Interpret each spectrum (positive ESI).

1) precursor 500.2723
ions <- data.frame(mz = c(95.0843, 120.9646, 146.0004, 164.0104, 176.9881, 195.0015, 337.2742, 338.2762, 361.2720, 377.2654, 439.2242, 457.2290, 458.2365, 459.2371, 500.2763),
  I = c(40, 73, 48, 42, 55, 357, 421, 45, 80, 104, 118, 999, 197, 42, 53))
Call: The ion is C23H44NNaO7P+. tR 6.3 min.

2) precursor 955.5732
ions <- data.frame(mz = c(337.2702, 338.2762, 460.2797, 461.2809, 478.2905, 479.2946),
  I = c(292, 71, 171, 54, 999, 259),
  annotation = c("C16H37N2O5+", NA, NA, NA, NA, NA))
Call: Best ion formula, uncertain: C46H89N2O14P2+. tR 6.3 min.

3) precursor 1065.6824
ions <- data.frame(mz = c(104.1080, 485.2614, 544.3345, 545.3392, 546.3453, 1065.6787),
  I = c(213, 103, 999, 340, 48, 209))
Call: The ion is C52H104N2NaO14P2+. Much of the strong signal is not assigned to this ion. tR 6.8 min.

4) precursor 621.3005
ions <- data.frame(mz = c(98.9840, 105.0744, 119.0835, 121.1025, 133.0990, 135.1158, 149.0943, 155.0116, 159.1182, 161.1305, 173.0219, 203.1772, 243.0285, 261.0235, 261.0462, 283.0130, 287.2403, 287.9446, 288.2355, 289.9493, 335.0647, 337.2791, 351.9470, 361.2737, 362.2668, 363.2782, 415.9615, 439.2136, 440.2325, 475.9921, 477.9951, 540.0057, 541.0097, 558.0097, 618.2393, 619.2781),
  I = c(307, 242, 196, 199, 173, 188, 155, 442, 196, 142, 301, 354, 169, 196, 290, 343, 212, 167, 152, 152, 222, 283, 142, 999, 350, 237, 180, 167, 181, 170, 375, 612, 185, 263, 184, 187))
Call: The ion is C29H50O12P+. A better scan would help confirm this. tR 6.6 min.

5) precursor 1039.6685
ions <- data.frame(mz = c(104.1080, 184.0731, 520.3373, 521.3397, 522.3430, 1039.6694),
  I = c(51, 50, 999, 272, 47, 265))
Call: Best ion formula, uncertain: C52H101N2O14P2+. Much of the strong signal is not assigned to this ion. tR 6.4 min.

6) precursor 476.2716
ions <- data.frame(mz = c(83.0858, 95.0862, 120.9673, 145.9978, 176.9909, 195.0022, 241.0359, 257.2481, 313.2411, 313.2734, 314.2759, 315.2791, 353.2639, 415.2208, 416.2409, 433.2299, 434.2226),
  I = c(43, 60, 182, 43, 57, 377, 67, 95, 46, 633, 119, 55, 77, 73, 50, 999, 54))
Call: A weak lead: LPE 16:0, C21H44NO7P, [M+Na]+. tR 6.5 min.

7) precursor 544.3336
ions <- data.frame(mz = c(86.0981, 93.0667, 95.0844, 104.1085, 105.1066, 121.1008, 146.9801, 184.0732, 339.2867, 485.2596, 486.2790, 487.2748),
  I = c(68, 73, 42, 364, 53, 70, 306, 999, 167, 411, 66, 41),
  annotation = c(NA, NA, NA, NA, NA, "C9H13+", NA, NA, "C19H40NaO3+", NA, NA, NA))
Call: The ion is C26H52NNaO7P+. Class: Glycerophospholipids. A better scan would help confirm this. tR 6.7 min.

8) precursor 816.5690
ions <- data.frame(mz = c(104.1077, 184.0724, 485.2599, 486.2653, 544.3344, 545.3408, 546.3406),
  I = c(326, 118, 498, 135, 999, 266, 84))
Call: Best ion formula, uncertain: C44H83NO10P+. This spectrum alone may not be enough to confirm it. tR 6.8 min.

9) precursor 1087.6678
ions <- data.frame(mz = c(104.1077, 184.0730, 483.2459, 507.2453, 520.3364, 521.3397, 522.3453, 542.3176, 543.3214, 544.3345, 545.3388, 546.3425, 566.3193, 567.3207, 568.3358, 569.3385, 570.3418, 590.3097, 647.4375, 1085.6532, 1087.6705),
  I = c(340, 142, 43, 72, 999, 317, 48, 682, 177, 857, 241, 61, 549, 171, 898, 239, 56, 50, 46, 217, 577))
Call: Best ion formula, uncertain: C56H101N2O14P2+. A better scan would help confirm this. Much of the strong signal is not assigned to this ion. tR 6.4 min.

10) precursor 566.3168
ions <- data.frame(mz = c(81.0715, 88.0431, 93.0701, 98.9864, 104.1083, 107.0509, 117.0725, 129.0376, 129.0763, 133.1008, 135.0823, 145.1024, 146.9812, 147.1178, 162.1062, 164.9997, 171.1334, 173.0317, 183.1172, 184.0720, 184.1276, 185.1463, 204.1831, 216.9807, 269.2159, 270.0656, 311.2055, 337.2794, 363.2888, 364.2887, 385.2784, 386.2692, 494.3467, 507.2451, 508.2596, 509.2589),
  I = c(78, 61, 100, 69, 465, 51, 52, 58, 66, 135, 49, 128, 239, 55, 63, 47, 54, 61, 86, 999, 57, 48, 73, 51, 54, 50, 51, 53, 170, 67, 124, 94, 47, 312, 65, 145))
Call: The ion is C28H50NNaO7P+. This ion alone may not settle the call. tR 6.5 min.

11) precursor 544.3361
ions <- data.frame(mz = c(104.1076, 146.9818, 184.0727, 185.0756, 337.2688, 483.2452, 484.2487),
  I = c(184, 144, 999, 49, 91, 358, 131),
  annotation = c("C5H14NO+", NA, "C5H15NO4P+", NA, NA, NA, NA))
Call: Probably LPC 20:4, C28H50NO7P, as [M+H]+. tR 6.4 min.

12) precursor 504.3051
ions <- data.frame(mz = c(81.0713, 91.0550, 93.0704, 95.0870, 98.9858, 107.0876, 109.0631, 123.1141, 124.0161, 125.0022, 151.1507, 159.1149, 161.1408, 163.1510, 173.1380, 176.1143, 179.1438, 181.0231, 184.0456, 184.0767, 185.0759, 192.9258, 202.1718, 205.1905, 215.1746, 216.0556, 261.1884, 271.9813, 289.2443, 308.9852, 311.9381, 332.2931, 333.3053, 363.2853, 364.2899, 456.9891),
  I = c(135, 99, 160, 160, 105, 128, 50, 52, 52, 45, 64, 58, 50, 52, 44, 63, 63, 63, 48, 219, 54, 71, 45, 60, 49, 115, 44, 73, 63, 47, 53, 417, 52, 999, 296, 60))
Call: The ion is C25H47NO7P+. tR 6.6 min.

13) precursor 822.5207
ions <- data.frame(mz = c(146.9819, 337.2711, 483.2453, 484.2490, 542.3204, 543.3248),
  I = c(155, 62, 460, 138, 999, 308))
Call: Best ion formula, uncertain: C45H77NO10P+. This spectrum alone may not be enough to confirm it. tR 6.3 min.

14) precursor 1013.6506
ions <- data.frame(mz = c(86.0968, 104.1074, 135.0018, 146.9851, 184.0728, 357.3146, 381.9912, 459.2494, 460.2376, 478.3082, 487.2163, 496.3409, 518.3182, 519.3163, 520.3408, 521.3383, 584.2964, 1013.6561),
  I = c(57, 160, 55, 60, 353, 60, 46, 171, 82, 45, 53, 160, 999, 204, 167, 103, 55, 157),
  annotation = c("C5H12N+", "C5H14NO+", NA, NA, NA, NA, NA, NA, NA, NA, NA, NA, NA, NA, NA, NA, "C22H52NO12P2+", "C48H100N2NaO14P2+ (precursor)"))
Call: Best ion formula, uncertain: C48H100N2NaO14P2+. tR 6.5 min.

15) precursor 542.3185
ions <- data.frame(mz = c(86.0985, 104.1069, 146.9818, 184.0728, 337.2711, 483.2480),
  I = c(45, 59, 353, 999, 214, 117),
  annotation = c(NA, "C5H14NO+", "C2H5NaO4P+", NA, "C19H38NaO3+", "C23H41NaO7P+ (C3H9N lost)"))
Call: Best ion formula, uncertain: C26H50NNaO7P+. tR 6.3 min.

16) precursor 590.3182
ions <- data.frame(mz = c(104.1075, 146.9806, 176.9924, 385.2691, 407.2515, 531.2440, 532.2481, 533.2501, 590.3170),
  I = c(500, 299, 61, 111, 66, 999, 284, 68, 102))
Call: Best ion formula, uncertain: C30H50NNaO7P+. A better scan would help confirm this. tR 6.4 min.

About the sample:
Sample origin: Mus musculus
Instrument: maXis 4G
Treatment: vehicle
Material: ileum
Extract: methanol-water (7:3)
Project: Bile acids gavage experiment
Tags: bile acids, mice
